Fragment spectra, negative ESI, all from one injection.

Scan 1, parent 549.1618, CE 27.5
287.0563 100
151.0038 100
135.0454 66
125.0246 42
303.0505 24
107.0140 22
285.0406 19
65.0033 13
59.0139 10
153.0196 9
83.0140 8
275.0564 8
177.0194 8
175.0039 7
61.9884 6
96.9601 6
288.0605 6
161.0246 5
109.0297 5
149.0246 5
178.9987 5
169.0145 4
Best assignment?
Ion C26H29O13-, likely [M-H]- of C26H30O13; structure open.
Fragment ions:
m/z 59.0139 C2H3O2-
m/z 65.0033 C4HO-
m/z 83.0140 C4H3O2-
m/z 109.0297 C6H5O2-
m/z 125.0246 C6H5O3-
m/z 135.0454 C8H7O2-
m/z 149.0246 C8H5O3-
m/z 153.0196 C7H5O4-
m/z 161.0246 C9H5O3-
m/z 169.0145 C7H5O5-
m/z 177.0194 C9H5O4-
m/z 275.0564 C14H11O6-
m/z 285.0406 C15H9O6-
m/z 287.0563 C15H11O6-

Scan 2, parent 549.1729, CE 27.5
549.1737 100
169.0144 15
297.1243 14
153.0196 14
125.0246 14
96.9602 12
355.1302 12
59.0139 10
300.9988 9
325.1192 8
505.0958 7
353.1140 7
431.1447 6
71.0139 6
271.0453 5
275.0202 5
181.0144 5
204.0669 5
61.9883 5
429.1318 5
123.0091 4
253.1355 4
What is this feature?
Ranked ion formulas (unconfirmed): C25H29N2O12- (85% of fragment height). Under C25H29N2O12-: fragment formulas: 429.1318 C21H21N2O8-, 355.1302 C19H19N2O5-, 353.1140 C19H17N2O5-, 325.1192 C18H17N2O4-, 297.1243 C17H17N2O3-, 275.0202 C13H7O7-, 253.1355 C16H17N2O-, 204.0669 C11H10NO3-, 181.0144 C8H5O5-, 169.0144 C7H5O5-, 153.0196 C7H5O4-, 125.0246 C6H5O3-, 71.0139 C3H3O2-, 59.0139 C2H3O2-. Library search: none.

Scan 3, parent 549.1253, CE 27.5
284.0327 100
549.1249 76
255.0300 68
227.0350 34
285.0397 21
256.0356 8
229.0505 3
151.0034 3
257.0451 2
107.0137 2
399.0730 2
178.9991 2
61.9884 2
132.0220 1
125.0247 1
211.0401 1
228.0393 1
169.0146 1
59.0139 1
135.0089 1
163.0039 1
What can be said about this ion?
[M-H]- of C25H26O14; a weak lead is O=c1c(OC2OC(CO)C(O)C2OC2OCC(O)C(O)C2O)c(-c2ccc(O)cc2)oc2cc(O)cc(O)c12 or something close to it.
Possible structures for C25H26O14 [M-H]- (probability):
O=c1c(OC2OC(CO)C(O)C2OC2OCC(O)C(O)C2O)c(-c2ccc(O)cc2)oc2cc(O)cc(O)c12 0.35
other 0.65
Fragment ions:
m/z 227.0350 C13H7O4-
m/z 284.0327 C15H8O6-•
m/z 549.1249 C25H25O14- precursor

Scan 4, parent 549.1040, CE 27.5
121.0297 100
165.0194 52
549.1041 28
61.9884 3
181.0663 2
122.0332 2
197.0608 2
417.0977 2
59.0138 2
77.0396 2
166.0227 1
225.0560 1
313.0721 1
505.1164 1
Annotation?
[M-H]- of C28H22O12; a weak lead is O=C(O)c1ccc(C(=O)OCCOC(=O)c2ccc(C(=O)OCCOC(=O)c3ccc(C(=O)O)cc3)cc2)cc1 or something close to it.
Possible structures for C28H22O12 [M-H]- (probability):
O=C(O)c1ccc(C(=O)OCCOC(=O)c2ccc(C(=O)OCCOC(=O)c3ccc(C(=O)O)cc3)cc2)cc1 0.38
other 0.62
Fragment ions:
m/z 121.0297 C7H5O2-
m/z 165.0194 C8H5O4-
m/z 549.1041 C28H21O12- precursor

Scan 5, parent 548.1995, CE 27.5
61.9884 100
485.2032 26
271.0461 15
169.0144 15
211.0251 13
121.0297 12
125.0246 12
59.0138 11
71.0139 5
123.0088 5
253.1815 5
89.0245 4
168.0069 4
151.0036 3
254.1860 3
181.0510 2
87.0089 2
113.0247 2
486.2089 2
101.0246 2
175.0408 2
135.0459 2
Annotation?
Ranked ion formulas (unconfirmed): C23H34NO14- (95% of fragment height). Under C23H34NO14-: main product ions: 271.0461 C11H11O8-, 253.1815 C15H25O3-, 211.0251 C9H7O6-, 169.0144 C7H5O5-, 125.0246 C6H5O3-, 121.0297 C7H5O2-, 89.0245 C3H5O3-, 71.0139 C3H3O2-, 59.0138 C2H3O2-. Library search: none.

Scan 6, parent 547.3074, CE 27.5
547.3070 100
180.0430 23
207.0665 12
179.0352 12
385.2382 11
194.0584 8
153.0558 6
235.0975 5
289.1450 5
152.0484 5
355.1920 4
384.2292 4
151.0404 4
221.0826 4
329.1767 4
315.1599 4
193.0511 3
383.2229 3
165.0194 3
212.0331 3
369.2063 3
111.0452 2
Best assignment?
Ranked ion formulas (unconfirmed): C34H43O6- (92% of fragment height). Top candidate: [M-H]- of C34H44O6. Under C34H43O6-: fragment formulas: 385.2382 C24H33O4-, 383.2229 C24H31O4-, 355.1920 C22H27O4-, 329.1767 C20H25O4-, 315.1599 C19H23O4-, 289.1450 C17H21O4-, 235.0975 C13H15O4-, 221.0826 C12H13O4-, 207.0665 C11H11O4-, 193.0511 C10H9O4-, 179.0352 C9H7O4-, 165.0194 C8H5O4-, 153.0558 C8H9O3-, 151.0404 C8H7O3-, 111.0452 C6H7O2-. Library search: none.

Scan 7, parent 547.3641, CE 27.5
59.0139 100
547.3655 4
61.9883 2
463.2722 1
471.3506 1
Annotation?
Best ion formula, uncertain: C32H51O7-.
Fragment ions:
m/z 59.0139 C2H3O2-
m/z 547.3655 C32H51O7- precursor

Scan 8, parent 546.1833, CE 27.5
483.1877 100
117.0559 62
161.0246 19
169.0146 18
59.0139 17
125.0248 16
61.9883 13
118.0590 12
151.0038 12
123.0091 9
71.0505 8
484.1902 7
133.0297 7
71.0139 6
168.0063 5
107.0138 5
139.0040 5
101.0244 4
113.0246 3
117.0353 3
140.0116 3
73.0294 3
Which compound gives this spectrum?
Best ion formula, uncertain: C23H32NO14-.
Fragment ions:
m/z 59.0139 C2H3O2-
m/z 71.0139 C3H3O2-
m/z 71.0505 C4H7O-
m/z 101.0244 C4H5O3-
m/z 117.0559 C5H9O3-
m/z 125.0248 C6H5O3-
m/z 133.0297 C8H5O2-
m/z 161.0246 C9H5O3-
m/z 169.0146 C7H5O5-

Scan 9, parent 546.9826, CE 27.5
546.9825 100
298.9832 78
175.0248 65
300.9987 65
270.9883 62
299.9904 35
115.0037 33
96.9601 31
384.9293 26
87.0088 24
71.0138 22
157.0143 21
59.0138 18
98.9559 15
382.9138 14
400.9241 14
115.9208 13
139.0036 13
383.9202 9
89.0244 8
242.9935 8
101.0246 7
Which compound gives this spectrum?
Losses from the precursor: C6H10O4 to 400.9241, C6H10O5 to 384.9293. Low-mass fragments fit 157.0143 C6H5O5-, 115.0037 C4H3O4-, 101.0246 C4H5O3-, 89.0244 C3H5O3-, 87.0088 C3H3O3-, 71.0138 C3H3O2-, 59.0138 C2H3O2-. Formula: undetermined. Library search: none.

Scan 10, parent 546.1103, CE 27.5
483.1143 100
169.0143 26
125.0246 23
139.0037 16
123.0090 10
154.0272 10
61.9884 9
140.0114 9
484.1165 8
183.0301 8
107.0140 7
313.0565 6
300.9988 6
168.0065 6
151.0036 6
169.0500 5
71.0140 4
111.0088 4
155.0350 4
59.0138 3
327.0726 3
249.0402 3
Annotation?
Best ion formula, uncertain: C21H24NO16-.

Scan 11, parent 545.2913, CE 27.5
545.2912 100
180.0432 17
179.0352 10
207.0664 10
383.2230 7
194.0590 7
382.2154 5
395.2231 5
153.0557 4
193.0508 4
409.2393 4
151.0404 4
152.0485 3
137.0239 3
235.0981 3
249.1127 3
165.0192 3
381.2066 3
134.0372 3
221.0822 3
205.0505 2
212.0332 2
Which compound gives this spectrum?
Best ion formula, uncertain: C34H41O6-.
Fragment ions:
m/z 134.0372 C8H6O2-•
m/z 137.0239 C7H5O3-
m/z 151.0404 C8H7O3-
m/z 152.0485 C8H8O3-•
m/z 153.0557 C8H9O3-
m/z 165.0192 C8H5O4-
m/z 179.0352 C9H7O4-
m/z 180.0432 C9H8O4-•
m/z 193.0508 C10H9O4-
m/z 194.0590 C10H10O4-•
m/z 205.0505 C11H9O4-
m/z 207.0664 C11H11O4-
m/z 212.0332 C9H8O6-•
m/z 221.0822 C12H13O4-
m/z 235.0981 C13H15O4-
m/z 249.1127 C14H17O4-
m/z 382.2154 C24H30O4-•
m/z 383.2230 C24H31O4- (C10H10O2 lost)
m/z 395.2231 C25H31O4- (C9H10O2 lost)
m/z 409.2393 C26H33O4- (C8H8O2 lost)
m/z 545.2912 C34H41O6- precursor

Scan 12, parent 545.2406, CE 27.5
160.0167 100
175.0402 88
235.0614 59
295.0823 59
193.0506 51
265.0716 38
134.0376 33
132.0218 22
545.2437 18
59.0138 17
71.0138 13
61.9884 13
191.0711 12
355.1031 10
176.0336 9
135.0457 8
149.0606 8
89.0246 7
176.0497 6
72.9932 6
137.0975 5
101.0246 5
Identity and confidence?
Best ion formula, uncertain: C29H37O10-.
Fragment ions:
m/z 59.0138 C2H3O2-
m/z 71.0138 C3H3O2-
m/z 72.9932 C2HO3-
m/z 89.0246 C3H5O3-
m/z 101.0246 C4H5O3-
m/z 134.0376 C8H6O2-•
m/z 135.0457 C8H7O2-
m/z 137.0975 C9H13O-
m/z 149.0606 C9H9O2-
m/z 175.0402 C10H7O3-
m/z 191.0711 C11H11O3-
m/z 193.0506 C10H9O4-
m/z 235.0614 C12H11O5-
m/z 265.0716 C13H13O6-
m/z 295.0823 C14H15O7-
m/z 355.1031 C16H19O9- (C13H18O lost)
m/z 545.2437 C29H37O10- precursor

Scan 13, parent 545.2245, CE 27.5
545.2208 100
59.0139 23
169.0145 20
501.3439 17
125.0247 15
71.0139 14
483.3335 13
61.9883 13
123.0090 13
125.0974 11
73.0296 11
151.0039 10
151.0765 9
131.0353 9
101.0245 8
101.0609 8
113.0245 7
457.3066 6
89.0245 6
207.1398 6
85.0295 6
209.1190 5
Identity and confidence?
Low-mass fragments fit 131.0353 C5H7O4-, 125.0974 C8H13O-, 125.0247 C6H5O3-, 113.0245 C5H5O3-, 101.0609 C5H9O2-, 101.0245 C4H5O3-, 89.0245 C3H5O3-, 85.0295 C4H5O2-, 73.0296 C3H5O2-, 71.0139 C3H3O2-, 59.0139 C2H3O2-. Possible markers: 113.0245 (hexuronic acid or hexose fragment), 89.0245 (lactate). Formula: undetermined. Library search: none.

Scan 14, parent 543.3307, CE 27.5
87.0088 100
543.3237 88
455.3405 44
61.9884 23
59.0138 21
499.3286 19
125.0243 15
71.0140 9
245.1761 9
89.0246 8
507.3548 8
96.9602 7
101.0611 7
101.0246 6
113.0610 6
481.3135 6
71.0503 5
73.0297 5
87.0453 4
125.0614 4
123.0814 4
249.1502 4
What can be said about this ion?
Low-mass fragments fit 125.0243 C6H5O3-, 113.0610 C6H9O2-, 101.0611 C5H9O2-, 101.0246 C4H5O3-, 89.0246 C3H5O3-, 87.0088 C3H3O3-, 73.0297 C3H5O2-, 71.0503 C4H7O-, 71.0140 C3H3O2-, 59.0138 C2H3O2-. Formula: undetermined. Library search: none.

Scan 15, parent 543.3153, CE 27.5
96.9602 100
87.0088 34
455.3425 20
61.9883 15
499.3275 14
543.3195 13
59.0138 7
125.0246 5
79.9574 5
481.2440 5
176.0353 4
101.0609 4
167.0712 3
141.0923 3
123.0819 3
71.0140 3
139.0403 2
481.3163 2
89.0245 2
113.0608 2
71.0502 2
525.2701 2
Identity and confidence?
Low-mass fragments fit 125.0246 C6H5O3-, 87.0088 C3H3O3-, 59.0138 C2H3O2-. Ranked ion formulas (unconfirmed): C32H47O5S- (79% of fragment height). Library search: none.

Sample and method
Organism listed for the study: Syzygium hancei
Instrument: Q Exactive
Data set: Reference metabolome of Syzygium hancei, several tissues, redundant spectra removed
